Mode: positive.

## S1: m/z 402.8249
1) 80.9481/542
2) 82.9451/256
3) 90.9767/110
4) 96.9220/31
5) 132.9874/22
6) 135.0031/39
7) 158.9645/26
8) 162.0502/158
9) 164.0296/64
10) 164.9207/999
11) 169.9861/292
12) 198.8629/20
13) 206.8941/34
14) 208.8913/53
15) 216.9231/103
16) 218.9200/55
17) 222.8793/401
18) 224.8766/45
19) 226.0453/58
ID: Reads as inorganic or metal-containing ion. Confidence 0.80. Elutes at 0.3 min.

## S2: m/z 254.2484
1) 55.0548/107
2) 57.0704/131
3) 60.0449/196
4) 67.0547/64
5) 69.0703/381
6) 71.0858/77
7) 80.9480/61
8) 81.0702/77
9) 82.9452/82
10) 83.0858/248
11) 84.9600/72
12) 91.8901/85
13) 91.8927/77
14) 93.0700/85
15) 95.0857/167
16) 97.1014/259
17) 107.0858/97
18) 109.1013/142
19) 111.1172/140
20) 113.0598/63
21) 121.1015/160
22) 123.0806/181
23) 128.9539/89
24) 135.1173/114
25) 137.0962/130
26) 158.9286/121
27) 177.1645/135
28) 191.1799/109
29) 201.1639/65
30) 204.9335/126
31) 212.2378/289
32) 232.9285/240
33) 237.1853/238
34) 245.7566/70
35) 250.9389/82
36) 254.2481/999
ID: Ion C16H32NO+, likely [M+H]+ of C16H31NO; structure open. Confidence 0.86. Elutes at 4.6 min.
Peak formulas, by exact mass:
- m/z 254.2481 C16H32NO+ (precursor)
- m/z 212.2378 C14H30N+ (C2H2O lost)
- m/z 191.1799 C14H23+ (C2H9NO lost)
- m/z 177.1645 C13H21+ (C3H11NO lost)
- m/z 137.0962 C9H13O+ (C7H19N lost)
- m/z 135.1173 C10H15+ (C6H17NO lost)
- m/z 123.0806 C8H11O+ (C8H21N lost)
- m/z 121.1015 C9H13+ (C7H19NO lost)
- m/z 111.1172 C8H15+ (C8H17NO lost)
- m/z 109.1013 C8H13+ (C8H19NO lost)
- m/z 107.0858 C8H11+ (C8H21NO lost)
- m/z 97.1014 C7H13+ (C9H19NO lost)
- m/z 95.0857 C7H11+ (C9H21NO lost)
- m/z 93.0700 C7H9+ (C9H23NO lost)
- m/z 83.0858 C6H11+ (C10H21NO lost)
- m/z 81.0702 C6H9+ (C10H23NO lost)
- m/z 71.0858 C5H11+ (C11H21NO lost)
- m/z 69.0703 C5H9+ (C11H23NO lost)
- m/z 67.0547 C5H7+ (C11H25NO lost)
- m/z 60.0449 C2H6NO+ (C14H26 lost)
- m/z 57.0704 C4H9+ (C12H23NO lost)
- m/z 55.0548 C4H7+ (C12H25NO lost)
Structure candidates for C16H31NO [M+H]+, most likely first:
- N-[(E)-tetradec-2-enyl]acetamide, CCCCCCCCCCCC=CCNC(C)=O 0.22
- not listed 0.78

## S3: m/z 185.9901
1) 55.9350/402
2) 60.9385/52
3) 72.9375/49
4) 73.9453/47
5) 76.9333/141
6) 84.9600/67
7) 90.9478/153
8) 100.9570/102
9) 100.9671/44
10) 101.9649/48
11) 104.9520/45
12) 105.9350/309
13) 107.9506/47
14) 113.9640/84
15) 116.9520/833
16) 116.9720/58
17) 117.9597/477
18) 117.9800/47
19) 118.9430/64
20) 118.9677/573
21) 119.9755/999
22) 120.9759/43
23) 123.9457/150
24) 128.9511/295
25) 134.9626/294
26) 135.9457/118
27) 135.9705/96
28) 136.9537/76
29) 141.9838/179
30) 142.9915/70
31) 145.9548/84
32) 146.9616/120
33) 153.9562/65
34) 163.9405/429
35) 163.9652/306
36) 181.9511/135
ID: Reads as inorganic or metal-containing ion. Confidence 0.80. Elutes at 8.5 min.

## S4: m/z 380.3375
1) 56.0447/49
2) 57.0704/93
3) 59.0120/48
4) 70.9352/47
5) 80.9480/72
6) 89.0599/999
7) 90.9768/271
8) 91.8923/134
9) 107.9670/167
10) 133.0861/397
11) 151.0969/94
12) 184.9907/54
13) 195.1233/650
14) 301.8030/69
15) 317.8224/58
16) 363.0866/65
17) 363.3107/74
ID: [M+NH4]+ of C20H42O5; a weak lead is 3,6,9,12-Tetraoxatetracosan-1-ol, CCCCCCCCCCCCOCCOCCOCCOCCO or something close to it. Class: Organooxygen compounds. Confidence 0.66. Elutes at 6.1 min.
Peak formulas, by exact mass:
- m/z 363.3107 C20H43O5+ (NH3 lost)
- m/z 195.1233 C8H19O5+ (C12H27N lost)
- m/z 151.0969 C6H15O4+
- m/z 59.0120 C2H3O2+
- m/z 57.0704 C4H9+
Structure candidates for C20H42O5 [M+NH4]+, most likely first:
- 3,6,9,12-Tetraoxatetracosan-1-ol, CCCCCCCCCCCCOCCOCCOCCOCCO 0.66
- 2-[2-[2-(2-dodecan-2-yloxyethoxy)ethoxy]ethoxy]ethanol, CCCCCCCCCCC(C)OCCOCCOCCOCCO 0.09
- 2-[2-[2-(2-dodecan-3-yloxyethoxy)ethoxy]ethoxy]ethanol, CCCCCCCCCC(CC)OCCOCCOCCOCCO 0.06
- not listed 0.19

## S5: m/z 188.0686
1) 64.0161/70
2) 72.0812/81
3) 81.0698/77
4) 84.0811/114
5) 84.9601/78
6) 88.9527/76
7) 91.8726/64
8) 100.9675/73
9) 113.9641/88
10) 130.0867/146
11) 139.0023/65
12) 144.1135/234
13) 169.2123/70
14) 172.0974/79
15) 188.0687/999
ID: The ion is C9H11NNaO2+. This ion alone may not settle the call. Elutes at 0.5 min.

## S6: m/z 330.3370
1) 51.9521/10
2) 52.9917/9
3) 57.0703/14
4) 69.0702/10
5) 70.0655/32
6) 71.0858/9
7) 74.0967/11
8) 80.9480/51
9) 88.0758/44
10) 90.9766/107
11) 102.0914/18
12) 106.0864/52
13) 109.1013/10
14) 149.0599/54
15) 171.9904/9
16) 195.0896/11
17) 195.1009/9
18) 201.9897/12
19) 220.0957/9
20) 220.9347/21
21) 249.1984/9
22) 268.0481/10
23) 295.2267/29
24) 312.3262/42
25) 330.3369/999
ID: The ion is C20H44NO2+. Elutes at 5.2 min.

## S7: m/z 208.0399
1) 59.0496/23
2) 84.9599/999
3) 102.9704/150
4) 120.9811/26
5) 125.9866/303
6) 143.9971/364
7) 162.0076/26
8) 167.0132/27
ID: Reads as calcium adduct ion (CaC7H10N3O2+). Confidence 0.80. Elutes at 3.6 min.

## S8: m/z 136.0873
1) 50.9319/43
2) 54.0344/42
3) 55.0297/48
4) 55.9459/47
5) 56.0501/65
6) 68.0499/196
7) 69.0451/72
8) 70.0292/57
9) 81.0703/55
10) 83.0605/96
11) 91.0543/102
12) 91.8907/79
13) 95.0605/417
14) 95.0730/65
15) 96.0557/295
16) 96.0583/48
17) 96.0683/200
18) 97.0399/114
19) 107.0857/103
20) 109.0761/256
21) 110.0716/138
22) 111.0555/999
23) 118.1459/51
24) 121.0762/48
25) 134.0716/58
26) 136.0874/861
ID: Best ion formula, uncertain: C7H10N3+. Confidence 0.82. Elutes at 8.3 min.
Peak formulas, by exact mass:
- m/z 136.0874 C7H10N3+ (precursor)
- m/z 110.0716 C5H8N3+ (C2H2 lost)
- m/z 109.0761 C6H9N2+ (HCN lost)
- m/z 96.0557 C4H6N3+ (C3H4 lost)
- m/z 95.0605 C5H7N2+ (C2H3N lost)
- m/z 83.0605 C4H7N2+ (C3H3N lost)
- m/z 81.0703 C6H9+ (CHN3 lost)
- m/z 69.0451 C3H5N2+ (C4H5N lost)
- m/z 68.0499 C4H6N+ (C3H4N2 lost)
- m/z 56.0501 C3H6N+ (C4H4N2 lost)
- m/z 55.0297 C2H3N2+ (C5H7N lost)
- m/z 54.0344 C3H4N+ (C4H6N2 lost)

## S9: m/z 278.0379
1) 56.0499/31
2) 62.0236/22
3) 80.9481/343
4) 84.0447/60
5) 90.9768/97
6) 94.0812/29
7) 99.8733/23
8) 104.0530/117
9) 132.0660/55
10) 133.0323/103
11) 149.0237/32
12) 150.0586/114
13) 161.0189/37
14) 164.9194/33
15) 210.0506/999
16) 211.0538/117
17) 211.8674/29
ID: Small ions: 84.0447 C4H6NO+. Formula: undetermined. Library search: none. Elutes at 0.5 min.

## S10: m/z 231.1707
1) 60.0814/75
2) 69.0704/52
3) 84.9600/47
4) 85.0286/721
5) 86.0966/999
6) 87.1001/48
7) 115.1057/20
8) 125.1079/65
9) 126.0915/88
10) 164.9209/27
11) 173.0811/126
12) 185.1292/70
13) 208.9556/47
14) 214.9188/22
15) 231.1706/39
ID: Ion C11H23N2O3+, likely [M+H]+ of C11H22N2O3; structure open. Class: Carboxylic acids and derivatives. Confidence 0.93. Elutes at 0.7 min.
Peak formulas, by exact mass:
- m/z 231.1706 C11H23N2O3+ (precursor)
- m/z 185.1292 C9H17N2O2+ (C2H6O lost)
- m/z 126.0915 C7H12NO+ (C4H11NO2 lost)
- m/z 125.1079 C7H13N2+ (C4H10O3 lost)
- m/z 86.0966 C5H12N+ (C6H11NO3 lost)
- m/z 85.0286 C4H5O2+ (C7H18N2O lost)
- m/z 69.0704 C5H9+ (C6H14N2O3 lost)
- m/z 60.0814 C3H10N+ (C8H13NO3 lost)
Structure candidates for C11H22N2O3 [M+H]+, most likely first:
- H-Ile-Val-OH, CCC(C)C(N)C(=O)NC(C(=O)O)C(C)C 0.11
- Leucylvaline, CC(C)CC(N)C(=O)NC(C(=O)O)C(C)C 0.05
- not listed 0.84

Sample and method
Source: Homo sapiens
Mass spectrometer: Q Exactive
Material: serum
Dataset: U19 T1000 Serum Untargeted Metabolomics
